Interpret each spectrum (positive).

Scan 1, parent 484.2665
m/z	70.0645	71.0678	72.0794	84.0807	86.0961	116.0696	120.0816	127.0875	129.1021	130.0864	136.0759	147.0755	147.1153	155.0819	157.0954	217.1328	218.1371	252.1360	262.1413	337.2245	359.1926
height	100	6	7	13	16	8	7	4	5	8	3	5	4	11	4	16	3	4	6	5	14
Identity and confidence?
Low-mass fragments fit 155.0819 C7H11N2O2+, 130.0864 C6H12NO2+, 120.0816 C8H10N+, 86.0961 C5H12N+, 84.0807 C5H10N+, 70.0645 C4H8N+. Commonly read as 86.0961 (leucine or isoleucine immonium), 70.0645 (proline immonium), though other structures fit. Retention 8.4 min.

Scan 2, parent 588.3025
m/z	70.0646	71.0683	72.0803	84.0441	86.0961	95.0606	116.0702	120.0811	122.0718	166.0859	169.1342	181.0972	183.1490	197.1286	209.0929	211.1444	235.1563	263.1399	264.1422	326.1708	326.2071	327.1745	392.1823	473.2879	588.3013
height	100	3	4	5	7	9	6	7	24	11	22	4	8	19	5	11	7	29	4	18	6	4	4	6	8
ion	C4H8N+	-	C4H10N+	C4H6NO+	C5H12N+	C5H7N2+	C5H10NO2+	C8H10N+	C6H8N3+	C9H12NO2+	C9H17N2O+	-	C10H19N2O+	C10H17N2O2+	C10H13N2O3+	C11H19N2O2+	C12H19N4O+	C14H19N2O3+	-	C15H24N3O5+	C16H28N3O4+	-	-	-	C29H42N5O8+ (precursor)
What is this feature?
Tentatively CC(C)C(NC(=O)C1CCCN1)C(=O)NC(CCC(=O)O)C(=O)N1CCCC1C(=O)NC(Cc1ccccc1)C(=O)O or a related isomer (C29H41N5O8, [M+H]+). Confidence 0.50. Retention 8.4 min.
Possible structures for C29H41N5O8 [M+H]+ (probability): CC(C)C(NC(=O)C1CCCN1)C(=O)NC(CCC(=O)O)C(=O)N1CCCC1C(=O)NC(Cc1ccccc1)C(=O)O (50%); something else (50%)

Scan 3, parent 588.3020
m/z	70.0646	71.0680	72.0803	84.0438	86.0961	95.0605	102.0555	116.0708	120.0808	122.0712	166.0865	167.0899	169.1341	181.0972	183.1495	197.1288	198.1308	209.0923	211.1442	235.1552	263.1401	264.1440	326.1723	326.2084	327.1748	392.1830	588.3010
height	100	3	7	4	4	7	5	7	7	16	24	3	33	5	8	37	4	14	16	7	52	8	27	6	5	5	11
ion	C4H8N+	-	C4H10N+	-	C5H12N+	C5H7N2+	C4H8NO2+	C5H10NO2+	C8H10N+	C6H8N3+	C9H12NO2+	-	C9H17N2O+	C9H13N2O2+	C10H19N2O+	C10H17N2O2+	-	C10H13N2O3+	C11H19N2O2+	-	C14H19N2O3+	-	C15H24N3O5+	C16H28N3O4+	-	C19H26N3O6+	C29H42N5O8+ (precursor)
Annotation?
Tentatively CC(C)C(NC(=O)C1CCCN1)C(=O)NC(CCC(=O)O)C(=O)N1CCCC1C(=O)NC(Cc1ccccc1)C(=O)O or a related isomer (C29H41N5O8, [M+H]+). Confidence 0.50. Retention 8.4 min.
Possible structures for C29H41N5O8 [M+H]+ (probability): CC(C)C(NC(=O)C1CCCN1)C(=O)NC(CCC(=O)O)C(=O)N1CCCC1C(=O)NC(Cc1ccccc1)C(=O)O (50%); something else (50%)

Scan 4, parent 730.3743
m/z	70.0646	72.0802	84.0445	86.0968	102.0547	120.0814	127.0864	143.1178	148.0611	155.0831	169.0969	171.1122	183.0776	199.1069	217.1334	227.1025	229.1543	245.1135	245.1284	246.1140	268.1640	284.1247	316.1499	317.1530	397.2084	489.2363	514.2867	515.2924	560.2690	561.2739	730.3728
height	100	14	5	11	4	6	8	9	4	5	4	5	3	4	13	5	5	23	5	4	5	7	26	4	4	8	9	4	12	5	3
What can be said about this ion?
Low-mass fragments fit 120.0814 C8H10N+, 86.0968 C5H12N+, 72.0802 C4H10N+, 70.0646 C4H8N+. Commonly read as 70.0646 (proline immonium), though other structures fit. Retention 8.4 min.

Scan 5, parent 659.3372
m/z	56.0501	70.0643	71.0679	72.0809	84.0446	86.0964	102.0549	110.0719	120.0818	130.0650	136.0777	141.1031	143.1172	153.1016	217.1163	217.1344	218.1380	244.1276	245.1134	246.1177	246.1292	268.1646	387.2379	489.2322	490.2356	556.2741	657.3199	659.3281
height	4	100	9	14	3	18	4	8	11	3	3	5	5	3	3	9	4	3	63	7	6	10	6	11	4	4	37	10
ion	C3H6N+	C4H8N+	-	C4H10N+	-	C5H12N+	-	C5H8N3+	C8H10N+	-	-	C7H13N2O+	C7H15N2O+	-	-	C13H17N2O+	-	-	C10H17N2O5+	-	-	-	-	C19H33N6O9+	-	-	-	-
Annotation?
Tentatively CC(NC(=O)C(N)C(C)C)C(=O)N1CCCC1C(=O)NC(Cc1ccccc1)C(=O)N1CCCC1C(=O)NC(CCC(=O)O)C(=O)O or a related isomer (C32H46N6O9, [M+H]+). Likely class: Carboxylic acids and derivatives. Confidence 0.69. Retention 8.4 min.
Possible structures for C32H46N6O9 [M+H]+ (probability): CC(NC(=O)C(N)C(C)C)C(=O)N1CCCC1C(=O)NC(Cc1ccccc1)C(=O)N1CCCC1C(=O)NC(CCC(=O)O)C(=O)O (69%); something else (31%)

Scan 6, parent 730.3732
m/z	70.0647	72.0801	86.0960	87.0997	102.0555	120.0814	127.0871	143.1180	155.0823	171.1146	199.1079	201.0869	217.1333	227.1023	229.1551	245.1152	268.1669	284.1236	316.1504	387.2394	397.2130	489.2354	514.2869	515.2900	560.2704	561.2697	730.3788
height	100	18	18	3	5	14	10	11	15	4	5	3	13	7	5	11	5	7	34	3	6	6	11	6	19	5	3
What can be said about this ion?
Low-mass fragments fit 143.1180 C7H15N2O+, 127.0871 C6H11N2O+, 120.0814 C8H10N+, 86.0960 C5H12N+, 70.0647 C4H8N+. Commonly read as 86.0960 (leucine or isoleucine immonium), 70.0647 (proline immonium), though other structures fit. Retention 8.4 min.

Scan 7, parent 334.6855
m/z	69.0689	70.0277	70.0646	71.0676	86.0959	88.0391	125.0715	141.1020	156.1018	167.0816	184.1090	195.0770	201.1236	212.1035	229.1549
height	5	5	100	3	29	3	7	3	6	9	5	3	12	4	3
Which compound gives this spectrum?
Low-mass fragments fit 125.0715 C6H9N2O+, 86.0959 C5H12N+, 70.0646 C4H8N+. Commonly read as 86.0959 (leucine or isoleucine immonium), 70.0646 (proline immonium), though other structures fit. Retention 8.4 min.

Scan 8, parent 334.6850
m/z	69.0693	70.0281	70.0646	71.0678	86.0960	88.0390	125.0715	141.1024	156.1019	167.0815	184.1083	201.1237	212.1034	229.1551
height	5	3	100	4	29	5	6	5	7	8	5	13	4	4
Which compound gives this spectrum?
Low-mass fragments fit 125.0715 C6H9N2O+, 88.0390 C3H6NO2+, 86.0960 C5H12N+, 70.0646 C4H8N+, 69.0693 C5H9+. Commonly read as 86.0960 (leucine or isoleucine immonium), 70.0646 (proline immonium), though other structures fit. Retention 8.4 min.

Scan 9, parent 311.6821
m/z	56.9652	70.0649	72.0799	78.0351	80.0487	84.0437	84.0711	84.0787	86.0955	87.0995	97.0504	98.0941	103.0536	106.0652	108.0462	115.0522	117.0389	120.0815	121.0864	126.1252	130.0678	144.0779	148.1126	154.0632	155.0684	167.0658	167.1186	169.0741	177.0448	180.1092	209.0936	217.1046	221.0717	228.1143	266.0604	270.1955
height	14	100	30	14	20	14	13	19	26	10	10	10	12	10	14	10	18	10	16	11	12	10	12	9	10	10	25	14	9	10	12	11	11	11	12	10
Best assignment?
Low-mass fragments fit 106.0652 C7H8N+, 103.0536 C8H7+, 97.0504 C3H5N4+, 70.0649 C4H8N+. Commonly read as 70.0649 (proline immonium), though other structures fit. Retention 8.4 min.

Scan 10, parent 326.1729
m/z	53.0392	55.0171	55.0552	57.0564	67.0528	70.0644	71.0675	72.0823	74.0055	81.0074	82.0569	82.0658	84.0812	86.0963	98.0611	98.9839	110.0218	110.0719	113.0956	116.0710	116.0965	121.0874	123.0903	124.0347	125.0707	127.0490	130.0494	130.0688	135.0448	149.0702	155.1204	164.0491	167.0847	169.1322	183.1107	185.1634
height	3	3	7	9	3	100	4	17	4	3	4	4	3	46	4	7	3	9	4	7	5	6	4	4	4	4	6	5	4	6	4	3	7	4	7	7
ion	-	-	C4H7+	-	-	C4H8N+	-	-	-	-	-	-	-	C5H12N+	C5H8NO+	-	-	-	-	C5H10NO2+	-	-	-	-	-	-	C5H8NO3+	-	-	-	-	-	C13H11+	-	-	-
What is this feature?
Ion formula probably C18H25NNaO3+. Confidence 0.58. Retention 8.4 min.

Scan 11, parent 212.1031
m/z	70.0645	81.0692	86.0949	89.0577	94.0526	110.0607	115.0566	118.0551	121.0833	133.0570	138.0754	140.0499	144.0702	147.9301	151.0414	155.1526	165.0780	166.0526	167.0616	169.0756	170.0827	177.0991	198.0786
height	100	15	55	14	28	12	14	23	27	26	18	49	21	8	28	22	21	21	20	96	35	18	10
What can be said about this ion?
Ion formula probably C9H14N3O3+. This scan alone may not settle the call. Retention 8.4 min.

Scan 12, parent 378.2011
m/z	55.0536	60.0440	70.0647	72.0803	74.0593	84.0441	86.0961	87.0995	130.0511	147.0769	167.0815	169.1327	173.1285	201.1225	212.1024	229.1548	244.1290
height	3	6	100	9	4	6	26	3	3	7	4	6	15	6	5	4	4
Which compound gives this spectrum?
Low-mass fragments fit 147.0769 C5H11N2O3+, 86.0961 C5H12N+, 84.0441 C4H6NO+, 72.0803 C4H10N+, 70.0647 C4H8N+, 60.0440 C2H6NO+. Commonly read as 86.0961 (leucine or isoleucine immonium), 70.0647 (proline immonium), though other structures fit. Retention 8.4 min.

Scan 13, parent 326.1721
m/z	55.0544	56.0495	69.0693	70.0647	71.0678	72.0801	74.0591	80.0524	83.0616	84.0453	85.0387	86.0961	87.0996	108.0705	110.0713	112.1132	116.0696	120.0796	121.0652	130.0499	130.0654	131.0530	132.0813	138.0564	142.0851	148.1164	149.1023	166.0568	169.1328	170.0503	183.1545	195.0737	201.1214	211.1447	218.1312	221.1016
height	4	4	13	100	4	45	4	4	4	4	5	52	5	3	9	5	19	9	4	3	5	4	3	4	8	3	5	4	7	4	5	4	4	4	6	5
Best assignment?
Ranked ion formulas (unconfirmed): C16H20N7O+ (73% of fragment height). Low-mass fragments fit 130.0654 C9H8N+, 110.0713 C5H8N3+, 86.0961 C5H12N+, 72.0801 C4H10N+, 70.0647 C4H8N+, 69.0693 C5H9+. Commonly read as 86.0961 (leucine or isoleucine immonium), 70.0647 (proline immonium), though other structures fit. Retention 8.5 min.

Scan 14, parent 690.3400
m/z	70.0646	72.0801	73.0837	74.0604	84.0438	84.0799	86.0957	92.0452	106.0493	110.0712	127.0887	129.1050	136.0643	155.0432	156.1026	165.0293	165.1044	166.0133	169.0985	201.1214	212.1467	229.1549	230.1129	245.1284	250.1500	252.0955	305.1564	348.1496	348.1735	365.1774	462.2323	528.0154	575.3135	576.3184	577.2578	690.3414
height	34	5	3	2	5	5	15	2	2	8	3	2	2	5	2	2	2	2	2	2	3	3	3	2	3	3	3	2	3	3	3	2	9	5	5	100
ion	C4H8N+	C4H10N+	-	C3H8NO+	C4H6NO+	-	C5H12N+	-	C3H8NO3+	C5H8N3+	-	-	-	C4H8N2NaO3+	C8H14NO2+	C7H5N2O3+	-	-	-	C7H18N2NaO3+	-	C11H21N2O3+	-	C14H17N2O2+	-	C9H15N3NaO4+	-	-	-	-	-	-	-	C29H44N4O8+•	C24H38N6NaO9+	C30H49N7NaO10+ (precursor)
Which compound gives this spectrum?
Ion C30H49N7NaO10+, likely [M+Na]+ of C30H49N7O10; structure open. This ion alone may not settle the call. Confidence 0.85. Retention 8.5 min.

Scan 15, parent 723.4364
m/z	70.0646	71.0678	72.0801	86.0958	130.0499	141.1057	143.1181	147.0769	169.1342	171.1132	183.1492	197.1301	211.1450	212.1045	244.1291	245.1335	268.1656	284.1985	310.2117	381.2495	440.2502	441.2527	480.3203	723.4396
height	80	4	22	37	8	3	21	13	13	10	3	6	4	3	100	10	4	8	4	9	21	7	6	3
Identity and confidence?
Low-mass fragments fit 171.1132 C8H15N2O2+, 169.1342 C9H17N2O+, 147.0769 C5H11N2O3+, 143.1181 C7H15N2O+, 130.0499 C5H8NO3+, 86.0958 C5H12N+, 72.0801 C4H10N+, 70.0646 C4H8N+. Commonly read as 86.0958 (leucine or isoleucine immonium), 70.0646 (proline immonium), though other structures fit. Retention 8.5 min.

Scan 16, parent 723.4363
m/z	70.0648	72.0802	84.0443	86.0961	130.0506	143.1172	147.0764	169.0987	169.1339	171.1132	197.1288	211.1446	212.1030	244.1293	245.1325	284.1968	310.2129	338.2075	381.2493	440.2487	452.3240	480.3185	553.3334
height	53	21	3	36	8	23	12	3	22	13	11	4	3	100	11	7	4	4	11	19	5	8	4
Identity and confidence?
Low-mass fragments fit 171.1132 C8H15N2O2+, 169.1339 C9H17N2O+, 147.0764 C5H11N2O3+, 130.0506 C5H8NO3+, 86.0961 C5H12N+, 72.0802 C4H10N+, 70.0648 C4H8N+. Commonly read as 86.0961 (leucine or isoleucine immonium), 70.0648 (proline immonium), though other structures fit. Retention 8.5 min.

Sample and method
Species: Pseudomonas aeruginosa
MS platform: timsTOF Pro
Preparation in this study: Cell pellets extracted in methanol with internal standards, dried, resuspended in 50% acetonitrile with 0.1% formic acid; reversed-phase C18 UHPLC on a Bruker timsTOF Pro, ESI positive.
Material: bacterial cell pellet
Time: grown to OD600 about 2
Method: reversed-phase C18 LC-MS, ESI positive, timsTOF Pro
Medium: LB medium
Extract: methanol
Strain: isolate ESP058
Data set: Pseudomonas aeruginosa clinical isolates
Keywords: Pseudomonas aeruginosa
